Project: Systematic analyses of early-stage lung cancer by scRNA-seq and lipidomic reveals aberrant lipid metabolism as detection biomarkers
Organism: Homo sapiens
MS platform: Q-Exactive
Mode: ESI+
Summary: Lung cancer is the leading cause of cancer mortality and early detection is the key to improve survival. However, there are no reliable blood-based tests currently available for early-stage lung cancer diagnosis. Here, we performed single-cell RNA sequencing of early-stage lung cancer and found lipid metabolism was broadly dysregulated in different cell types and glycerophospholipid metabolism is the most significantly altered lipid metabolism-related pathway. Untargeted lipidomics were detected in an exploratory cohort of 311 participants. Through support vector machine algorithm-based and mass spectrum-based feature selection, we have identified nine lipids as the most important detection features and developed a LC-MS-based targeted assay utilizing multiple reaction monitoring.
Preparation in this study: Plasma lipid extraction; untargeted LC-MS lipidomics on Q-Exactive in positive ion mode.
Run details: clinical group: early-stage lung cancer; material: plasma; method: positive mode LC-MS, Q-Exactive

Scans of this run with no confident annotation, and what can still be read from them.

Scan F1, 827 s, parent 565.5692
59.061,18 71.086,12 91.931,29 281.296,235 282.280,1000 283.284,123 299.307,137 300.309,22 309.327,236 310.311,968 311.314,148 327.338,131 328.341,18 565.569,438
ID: [M+H]+ of C36H72N2O2; probably N-[2-(hexadecanoylamino)ethyl]octadecanamide, CCCCCCCCCCCCCCCCCC(=O)NCCNC(=O)CCCCCCCCCCCCCCC or a near isomer. Class: Fatty Acyls.
Possible structures for C36H72N2O2 [M+H]+ (probability): N-[2-(hexadecanoylamino)ethyl]octadecanamide, CCCCCCCCCCCCCCCCCC(=O)NCCNC(=O)CCCCCCCCCCCCCCC (0.73) | not listed (0.27)
Peak formulas, by exact mass: 565.569 precursor | 327.338 C20H43N2O+ | 310.311 C20H40NO+ | 309.327 C20H41N2+ | 299.307 C18H39N2O+ | 282.280 C18H36NO+ | 281.296 C18H37N2+

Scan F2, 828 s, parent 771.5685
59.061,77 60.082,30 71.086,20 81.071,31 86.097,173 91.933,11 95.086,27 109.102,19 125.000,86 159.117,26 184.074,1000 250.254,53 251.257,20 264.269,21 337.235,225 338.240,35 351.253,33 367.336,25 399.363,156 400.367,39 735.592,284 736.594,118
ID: Mass differences fit HCl to 735.592. By mass alone: 86.097 C5H12N+, 59.061 C2H7N2+.

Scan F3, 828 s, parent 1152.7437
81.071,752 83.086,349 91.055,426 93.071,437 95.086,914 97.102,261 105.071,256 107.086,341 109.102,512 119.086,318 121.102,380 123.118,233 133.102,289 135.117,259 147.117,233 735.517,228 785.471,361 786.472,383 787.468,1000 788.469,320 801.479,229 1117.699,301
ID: By mass alone: 135.117 C10H15+, 133.102 C10H13+, 123.118 C9H15+, 121.102 C9H13+, 119.086 C9H11+, 109.102 C8H13+, 107.086 C8H11+, 105.071 C8H9+, 97.102 C7H13+, 95.086 C7H11+, 93.071 C7H9+, 91.055 C7H7+, 83.086 C6H11+, 81.071 C6H9+. Commonly read as 91.055 (benzyl or tropylium), though other structures fit.
